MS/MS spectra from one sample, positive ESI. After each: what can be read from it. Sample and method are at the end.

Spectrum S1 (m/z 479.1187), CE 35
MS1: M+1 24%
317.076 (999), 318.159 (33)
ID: The ion is C22H23O12+. This scan alone may not settle the call. Much of the strong signal is not assigned to this ion. Elutes at 38.3 min.

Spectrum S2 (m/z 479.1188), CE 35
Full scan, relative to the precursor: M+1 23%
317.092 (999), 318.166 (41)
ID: The ion is C22H23O12+. This scan alone may not settle the call. Much of the strong signal is not assigned to this ion. Elutes at 38.4 min.

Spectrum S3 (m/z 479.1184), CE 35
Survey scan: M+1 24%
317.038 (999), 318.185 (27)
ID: The ion is C22H23O12+. This scan alone may not settle the call. Much of the strong signal is not assigned to this ion. Elutes at 38.4 min.

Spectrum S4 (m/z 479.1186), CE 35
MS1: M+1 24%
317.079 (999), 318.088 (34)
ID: The ion is C22H23O12+. This scan alone may not settle the call. Elutes at 38.4 min.
Annotated peaks: m/z 317.079 C20H13O4+

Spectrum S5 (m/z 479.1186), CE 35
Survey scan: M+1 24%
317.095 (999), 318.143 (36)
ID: The ion is C22H23O12+. This scan alone may not settle the call. Much of the strong signal is not assigned to this ion. Elutes at 38.4 min.

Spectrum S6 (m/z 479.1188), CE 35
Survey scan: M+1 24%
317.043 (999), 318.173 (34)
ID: The ion is C22H23O12+. This scan alone may not settle the call. Elutes at 38.4 min.

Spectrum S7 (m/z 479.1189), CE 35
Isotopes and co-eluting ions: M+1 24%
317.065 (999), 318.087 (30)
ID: Best ion formula, uncertain: C22H23O12+. Likely class: Flavonoids. Elutes at 38.4 min.
Chance of each structure: Petunidin 3-galactoside, COc1cc(-c2[o+]c3cc(O)cc(O)c3cc2OC2OC(CO)C(O)C(O)C2O)cc(O)c1O as [M]+: 13% | Isorhamnetin-3-O-glucoside, COc1cc(-c2oc3cc(O)cc(O)c3c(=O)c2OC2OC(CO)C(O)C(O)C2O)ccc1O as [M+H]+: 4% | Nepitrin, COc1c(OC2OC(CO)C(O)C(O)C2O)cc2oc(-c3ccc(O)c(O)c3)cc(=O)c2c1O as [M+H]+: 3% | none of these: 80%
Annotated peaks: m/z 317.065 C16H13O7+

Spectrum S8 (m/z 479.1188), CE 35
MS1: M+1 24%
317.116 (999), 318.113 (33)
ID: The ion is C22H23O12+. This scan alone may not settle the call. Elutes at 38.4 min.

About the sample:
Listed for the study as a whole: Lotus japonicus, blank sample
MS platform: LTQ-FT (Thermo Fisher Scientific)
This injection: tissue: flower; organism: Lotus japonicus; ecotype: MG-20
Title: Lotus japonicus flower metabolite analysis
